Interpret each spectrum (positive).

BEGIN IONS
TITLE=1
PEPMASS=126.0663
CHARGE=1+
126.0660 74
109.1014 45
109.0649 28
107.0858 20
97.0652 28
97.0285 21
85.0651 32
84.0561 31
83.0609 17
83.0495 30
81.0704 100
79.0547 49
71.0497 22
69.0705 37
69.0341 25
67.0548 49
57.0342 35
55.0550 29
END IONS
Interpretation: Best ion formula, uncertain: C5H8N3O+. This spectrum alone may not be enough to confirm it. Observed at 0.1 min.

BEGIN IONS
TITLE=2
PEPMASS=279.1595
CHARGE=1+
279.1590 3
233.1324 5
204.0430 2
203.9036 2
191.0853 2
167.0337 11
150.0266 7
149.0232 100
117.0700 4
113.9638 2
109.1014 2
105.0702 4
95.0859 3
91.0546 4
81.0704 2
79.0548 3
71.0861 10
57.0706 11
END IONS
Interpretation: [M+H]+ of C16H22O4; best candidate, uncertain: MEHP, CCCCC(CC)COC(=O)c1ccccc1C(=O)O. Likely class: Benzene and substituted derivatives. Observed at 0.2 min.
Annotated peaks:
- 279.1590 = C16H23O4+ precursor
- 167.0337 = C8H7O4+ (C8H16 lost)
- 149.0232 = C8H5O3+ (C8H18O lost)
- 105.0702 = C8H9+ (C8H14O4 lost)
- 91.0546 = C7H7+ (C9H16O4 lost)
- 71.0861 = C5H11+
- 57.0706 = C4H9+
Chance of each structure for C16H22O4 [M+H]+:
- MEHP, CCCCC(CC)COC(=O)c1ccccc1C(=O)O, p=64%
- Octyl hydrogen phthalate, CCCCCCCCOC(=O)c1ccccc1C(=O)O, p=4%
- not listed, p=32%

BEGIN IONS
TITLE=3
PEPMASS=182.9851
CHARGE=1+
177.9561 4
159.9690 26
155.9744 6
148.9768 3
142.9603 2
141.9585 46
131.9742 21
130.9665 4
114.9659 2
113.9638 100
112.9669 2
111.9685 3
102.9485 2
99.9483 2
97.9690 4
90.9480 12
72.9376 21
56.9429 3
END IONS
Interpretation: Likely inorganic or metal-containing ion. Observed at 0.2 min.

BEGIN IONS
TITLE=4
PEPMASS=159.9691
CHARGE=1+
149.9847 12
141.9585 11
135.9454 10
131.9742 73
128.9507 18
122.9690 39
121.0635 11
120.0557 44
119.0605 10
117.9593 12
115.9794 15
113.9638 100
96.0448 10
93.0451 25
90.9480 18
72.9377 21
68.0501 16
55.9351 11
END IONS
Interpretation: Likely inorganic or metal-containing ion. A better scan would help confirm this. Observed at 0.2 min.

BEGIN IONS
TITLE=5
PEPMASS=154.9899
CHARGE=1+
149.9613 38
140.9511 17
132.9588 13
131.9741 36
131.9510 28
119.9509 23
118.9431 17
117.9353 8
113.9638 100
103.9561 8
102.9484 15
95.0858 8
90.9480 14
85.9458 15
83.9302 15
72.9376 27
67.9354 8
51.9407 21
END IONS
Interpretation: Likely inorganic or metal-containing ion. Observed at 0.2 min.

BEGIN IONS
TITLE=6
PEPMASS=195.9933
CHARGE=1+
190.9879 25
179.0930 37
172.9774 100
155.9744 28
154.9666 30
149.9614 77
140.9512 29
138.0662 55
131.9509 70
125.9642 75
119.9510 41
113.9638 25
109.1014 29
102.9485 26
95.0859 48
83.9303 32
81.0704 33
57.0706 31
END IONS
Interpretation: Likely inorganic or metal-containing ion. Observed at 0.2 min.

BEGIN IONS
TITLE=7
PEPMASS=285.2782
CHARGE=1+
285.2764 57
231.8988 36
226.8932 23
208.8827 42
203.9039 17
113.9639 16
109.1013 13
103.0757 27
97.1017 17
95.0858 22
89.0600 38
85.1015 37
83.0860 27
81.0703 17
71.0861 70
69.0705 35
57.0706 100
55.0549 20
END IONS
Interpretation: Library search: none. No confident formula. Low-mass fragments fit 103.0757 C5H11O2+, 97.1017 C7H13+, 89.0600 C4H9O2+, 85.1015 C6H13+, 83.0860 C6H11+, 81.0703 C6H9+, 71.0861 C5H11+, 69.0705 C5H9+, 57.0706 C4H9+, 55.0549 C4H7+. Often a marker: 89.0600 (polyethylene glycol unit); isomers are possible. Observed at 0.2 min.

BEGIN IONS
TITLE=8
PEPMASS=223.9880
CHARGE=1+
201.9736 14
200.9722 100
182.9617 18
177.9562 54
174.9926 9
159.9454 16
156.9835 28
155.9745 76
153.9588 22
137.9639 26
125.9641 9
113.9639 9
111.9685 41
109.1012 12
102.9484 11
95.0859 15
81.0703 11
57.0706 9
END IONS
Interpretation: Likely inorganic or metal-containing ion. Observed at 0.2 min.

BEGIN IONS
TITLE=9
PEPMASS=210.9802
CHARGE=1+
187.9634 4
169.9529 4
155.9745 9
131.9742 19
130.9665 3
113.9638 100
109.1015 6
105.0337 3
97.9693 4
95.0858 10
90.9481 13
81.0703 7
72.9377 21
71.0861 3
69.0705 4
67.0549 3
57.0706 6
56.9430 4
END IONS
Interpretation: Likely iron adduct ion: FeC6H7N2O3+. Observed at 0.2 min.

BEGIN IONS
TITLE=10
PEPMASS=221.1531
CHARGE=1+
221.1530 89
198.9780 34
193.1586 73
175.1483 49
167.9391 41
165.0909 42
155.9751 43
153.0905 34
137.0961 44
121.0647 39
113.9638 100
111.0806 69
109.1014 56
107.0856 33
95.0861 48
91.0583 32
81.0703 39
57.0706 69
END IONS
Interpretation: The ion is C14H21O2+. Observed at 0.2 min.
Annotated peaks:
- 221.1530 = C14H21O2+ precursor
- 193.1586 = C13H21O+ (CO lost)
- 175.1483 = C13H19+ (CH2O2 lost)
- 165.0909 = C10H13O2+ (C4H8 lost)
- 153.0905 = C9H13O2+ (C5H8 lost)
- 137.0961 = C9H13O+ (C5H8O lost)
- 121.0647 = C8H9O+ (C6H12O lost)
- 111.0806 = C7H11O+ (C7H10O lost)
- 109.1014 = C8H13+ (C6H8O2 lost)
- 107.0856 = C8H11+ (C6H10O2 lost)
- 95.0861 = C7H11+ (C7H10O2 lost)
- 81.0703 = C6H9+ (C8H12O2 lost)
- 57.0706 = C4H9+ (C10H12O2 lost)

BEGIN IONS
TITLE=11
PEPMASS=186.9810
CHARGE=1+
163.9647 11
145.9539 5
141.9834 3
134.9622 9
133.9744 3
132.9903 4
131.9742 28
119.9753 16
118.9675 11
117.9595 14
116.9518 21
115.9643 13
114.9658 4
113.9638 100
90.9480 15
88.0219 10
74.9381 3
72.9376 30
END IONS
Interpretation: Likely inorganic or metal-containing ion. Observed at 0.2 min.

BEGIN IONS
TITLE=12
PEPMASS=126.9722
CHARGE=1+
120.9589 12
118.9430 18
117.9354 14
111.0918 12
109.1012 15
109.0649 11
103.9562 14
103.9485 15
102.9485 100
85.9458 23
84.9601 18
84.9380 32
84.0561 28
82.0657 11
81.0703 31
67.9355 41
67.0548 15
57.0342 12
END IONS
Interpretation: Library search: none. No confident formula. Observed at 0.2 min.

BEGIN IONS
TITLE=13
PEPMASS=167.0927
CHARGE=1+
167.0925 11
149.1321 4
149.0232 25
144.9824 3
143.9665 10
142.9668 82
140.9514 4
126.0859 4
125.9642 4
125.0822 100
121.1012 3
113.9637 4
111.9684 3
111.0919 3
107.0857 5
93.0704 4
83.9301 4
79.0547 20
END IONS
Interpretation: Best ion formula, uncertain: C7H11N4O+. Observed at 0.2 min.
Annotated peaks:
- 167.0925 = C7H11N4O+ precursor
- 125.0822 = C5H9N4+ (C2H2O lost)

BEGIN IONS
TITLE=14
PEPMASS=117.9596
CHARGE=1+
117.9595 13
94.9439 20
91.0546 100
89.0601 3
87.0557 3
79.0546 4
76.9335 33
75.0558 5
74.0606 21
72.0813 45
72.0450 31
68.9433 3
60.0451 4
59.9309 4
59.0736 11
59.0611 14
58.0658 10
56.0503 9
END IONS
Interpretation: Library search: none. No confident formula. Observed at 0.2 min.

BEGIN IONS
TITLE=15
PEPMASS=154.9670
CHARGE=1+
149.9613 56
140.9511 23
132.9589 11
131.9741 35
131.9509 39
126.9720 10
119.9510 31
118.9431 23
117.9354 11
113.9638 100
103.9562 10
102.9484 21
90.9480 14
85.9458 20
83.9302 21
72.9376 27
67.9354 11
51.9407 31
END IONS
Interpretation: Likely inorganic or metal-containing ion. Observed at 0.2 min.

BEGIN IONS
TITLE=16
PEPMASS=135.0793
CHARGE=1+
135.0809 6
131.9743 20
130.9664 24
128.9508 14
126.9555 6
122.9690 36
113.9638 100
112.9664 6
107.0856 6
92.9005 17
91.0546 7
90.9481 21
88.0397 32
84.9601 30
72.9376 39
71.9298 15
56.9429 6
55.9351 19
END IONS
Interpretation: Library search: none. No confident formula. Low-mass fragments fit 107.0856 C8H11+, 91.0546 C7H7+. Observed at 0.2 min.

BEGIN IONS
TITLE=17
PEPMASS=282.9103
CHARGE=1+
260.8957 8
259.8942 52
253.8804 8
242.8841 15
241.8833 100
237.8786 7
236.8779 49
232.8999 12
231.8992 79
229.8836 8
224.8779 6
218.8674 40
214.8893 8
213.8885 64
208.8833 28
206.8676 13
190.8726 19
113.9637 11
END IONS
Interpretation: Likely inorganic or metal-containing ion. Observed at 0.2 min.

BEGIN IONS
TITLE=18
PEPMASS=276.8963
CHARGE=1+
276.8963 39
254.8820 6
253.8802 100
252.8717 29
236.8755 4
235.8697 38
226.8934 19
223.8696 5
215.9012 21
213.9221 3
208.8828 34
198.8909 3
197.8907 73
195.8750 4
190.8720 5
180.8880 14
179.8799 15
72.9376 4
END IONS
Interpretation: Likely inorganic or metal-containing ion. Observed at 0.2 min.

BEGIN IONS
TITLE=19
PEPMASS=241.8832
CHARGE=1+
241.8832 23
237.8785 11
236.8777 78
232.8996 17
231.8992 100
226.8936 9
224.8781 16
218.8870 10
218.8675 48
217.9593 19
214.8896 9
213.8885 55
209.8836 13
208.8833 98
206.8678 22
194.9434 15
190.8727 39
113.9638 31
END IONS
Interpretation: Likely inorganic or metal-containing ion. Observed at 0.2 min.

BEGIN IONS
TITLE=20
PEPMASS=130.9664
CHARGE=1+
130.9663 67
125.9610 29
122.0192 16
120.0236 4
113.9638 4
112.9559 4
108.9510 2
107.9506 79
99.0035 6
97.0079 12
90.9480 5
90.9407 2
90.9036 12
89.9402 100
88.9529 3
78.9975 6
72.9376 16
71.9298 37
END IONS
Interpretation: Likely iron adduct ion: FeC2H5NO2+. A better scan would help confirm this. Observed at 0.2 min.

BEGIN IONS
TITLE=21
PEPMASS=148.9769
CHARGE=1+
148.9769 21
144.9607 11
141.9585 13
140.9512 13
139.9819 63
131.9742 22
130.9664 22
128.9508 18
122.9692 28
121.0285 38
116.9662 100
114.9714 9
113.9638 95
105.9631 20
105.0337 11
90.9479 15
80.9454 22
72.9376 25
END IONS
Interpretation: Likely inorganic or metal-containing ion. Observed at 0.2 min.

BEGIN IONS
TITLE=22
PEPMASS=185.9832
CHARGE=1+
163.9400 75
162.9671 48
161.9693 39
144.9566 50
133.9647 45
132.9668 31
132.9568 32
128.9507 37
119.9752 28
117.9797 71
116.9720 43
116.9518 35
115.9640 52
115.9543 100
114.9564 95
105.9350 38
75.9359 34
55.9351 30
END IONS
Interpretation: Likely inorganic or metal-containing ion. Observed at 0.2 min.

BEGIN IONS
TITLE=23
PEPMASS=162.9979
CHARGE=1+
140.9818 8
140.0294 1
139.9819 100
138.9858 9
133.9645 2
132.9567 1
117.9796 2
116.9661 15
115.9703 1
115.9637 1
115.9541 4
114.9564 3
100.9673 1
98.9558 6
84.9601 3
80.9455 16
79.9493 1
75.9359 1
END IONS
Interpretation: Likely inorganic or metal-containing ion. Observed at 0.2 min.

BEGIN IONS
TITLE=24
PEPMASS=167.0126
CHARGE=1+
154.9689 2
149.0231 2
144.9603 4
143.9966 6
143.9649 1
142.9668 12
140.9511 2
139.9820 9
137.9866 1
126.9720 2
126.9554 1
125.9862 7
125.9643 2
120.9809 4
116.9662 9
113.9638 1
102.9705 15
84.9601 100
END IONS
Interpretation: Likely inorganic or metal-containing ion. Observed at 0.3 min.

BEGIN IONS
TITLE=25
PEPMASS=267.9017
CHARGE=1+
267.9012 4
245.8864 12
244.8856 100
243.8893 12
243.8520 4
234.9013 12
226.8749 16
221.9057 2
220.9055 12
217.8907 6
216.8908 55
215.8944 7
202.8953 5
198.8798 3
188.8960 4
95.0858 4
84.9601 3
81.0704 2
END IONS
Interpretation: Likely inorganic or metal-containing ion. Observed at 0.3 min.

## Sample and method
MS platform: Q Exactive
Preparation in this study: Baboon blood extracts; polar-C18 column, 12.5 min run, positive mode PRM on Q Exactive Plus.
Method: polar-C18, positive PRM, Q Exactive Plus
Run type: standard
Dataset: Massive UTEP BB Pos PRM 04192019
